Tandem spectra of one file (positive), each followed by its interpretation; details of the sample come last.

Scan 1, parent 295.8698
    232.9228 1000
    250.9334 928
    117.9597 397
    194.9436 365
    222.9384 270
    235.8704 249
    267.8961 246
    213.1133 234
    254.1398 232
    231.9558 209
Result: Reads as inorganic or metal-containing ion. RT 7.8 min.

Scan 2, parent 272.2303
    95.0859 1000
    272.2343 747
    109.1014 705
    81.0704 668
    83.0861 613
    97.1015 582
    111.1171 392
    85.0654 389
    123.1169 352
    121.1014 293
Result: Ion formula probably C16H31O3+. What was isolated is the M+1 isotope of that ion. RT 5.3 min.

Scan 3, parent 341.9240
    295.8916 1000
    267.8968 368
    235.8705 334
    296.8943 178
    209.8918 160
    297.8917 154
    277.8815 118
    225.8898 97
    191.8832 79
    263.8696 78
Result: Reads as inorganic or metal-containing ion. RT 7.8 min.

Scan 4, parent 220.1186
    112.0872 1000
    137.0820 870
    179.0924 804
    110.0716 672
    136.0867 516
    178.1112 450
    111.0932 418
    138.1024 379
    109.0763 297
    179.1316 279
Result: Ion formula probably C10H14N5O+. RT 7.5 min.
Peaks:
  m/z 109.0763 C6H9N2+
  m/z 110.0716 C5H8N3+
  m/z 112.0872 C5H10N3+
  m/z 136.0867 C7H10N3+ (C3H4N2O lost)
  m/z 137.0820 C6H9N4+ (C4H5NO lost)
  m/z 138.1024 C7H12N3+ (C3H2N2O lost)
  m/z 179.0924 C8H11N4O+ (C2H3N lost)

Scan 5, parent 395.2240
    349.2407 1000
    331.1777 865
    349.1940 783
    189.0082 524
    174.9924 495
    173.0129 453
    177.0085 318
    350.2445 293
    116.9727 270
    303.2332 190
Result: Reads as calcium adduct ion (CaC16H39N2O4S+). RT 6.8 min.

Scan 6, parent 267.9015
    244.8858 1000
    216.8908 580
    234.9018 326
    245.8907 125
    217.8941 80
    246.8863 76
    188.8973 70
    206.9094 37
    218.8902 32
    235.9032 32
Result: Reads as inorganic or metal-containing ion. RT 0.6 min.

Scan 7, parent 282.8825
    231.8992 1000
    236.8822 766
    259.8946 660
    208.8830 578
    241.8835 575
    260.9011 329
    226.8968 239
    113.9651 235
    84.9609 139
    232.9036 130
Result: Reads as inorganic or metal-containing ion. RT 8.0 min.

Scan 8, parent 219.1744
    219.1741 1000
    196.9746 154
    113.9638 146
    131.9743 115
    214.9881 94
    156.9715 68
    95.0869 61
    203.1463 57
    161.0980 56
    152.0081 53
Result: Ion formula probably C15H23O+. RT 5.4 min.

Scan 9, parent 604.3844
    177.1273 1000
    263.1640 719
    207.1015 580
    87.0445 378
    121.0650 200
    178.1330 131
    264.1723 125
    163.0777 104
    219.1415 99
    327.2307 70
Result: [M+NH4]+ of C34H50O8, probably Cc1cc(CCC(=O)OCCOCCOCCOC(=O)CCc2cc(C)c(O)c(C(C)(C)C)c2)cc(C(C)(C)C)c1O. Likely class: Benzene and substituted derivatives. RT 5.5 min.
Peaks:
  m/z 87.0445 C4H7O2+
  m/z 121.0650 C8H9O+
  m/z 177.1273 C12H17O+ (piece *Cc1cc(C)c(O)c(C(C)(C)C)c1)
  m/z 207.1015 C12H15O3+
  m/z 263.1640 C16H23O3+ (piece *CCOC(=O)CCc1cc(C)c(O)c(C(C)(C)C)c1)
  m/z 264.1723 C16H24O3+•
  m/z 327.2307 C22H31O2+
Chance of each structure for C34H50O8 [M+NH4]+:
  Cc1cc(CCC(=O)OCCOCCOCCOC(=O)CCc2cc(C)c(O)c(C(C)(C)C)c2)cc(C(C)(C)C)c1O: 0.85
  not listed: 0.15

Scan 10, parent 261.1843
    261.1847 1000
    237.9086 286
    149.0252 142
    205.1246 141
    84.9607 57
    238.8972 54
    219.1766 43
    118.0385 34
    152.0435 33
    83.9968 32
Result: Ion formula probably C17H25O2+. The call may need more than this one scan. RT 1.0 min.

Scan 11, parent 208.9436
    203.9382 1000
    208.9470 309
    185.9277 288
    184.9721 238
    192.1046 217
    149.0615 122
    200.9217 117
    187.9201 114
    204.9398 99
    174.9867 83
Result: Reads as inorganic or metal-containing ion. RT 8.5 min.

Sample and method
Listed for the study as a whole: Homo sapiens, environmental samples
Instrument: Orbitrap (Q-Exactive)
Study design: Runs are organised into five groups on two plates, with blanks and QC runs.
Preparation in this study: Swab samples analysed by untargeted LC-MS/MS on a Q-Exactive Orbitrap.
Material: swab
Repository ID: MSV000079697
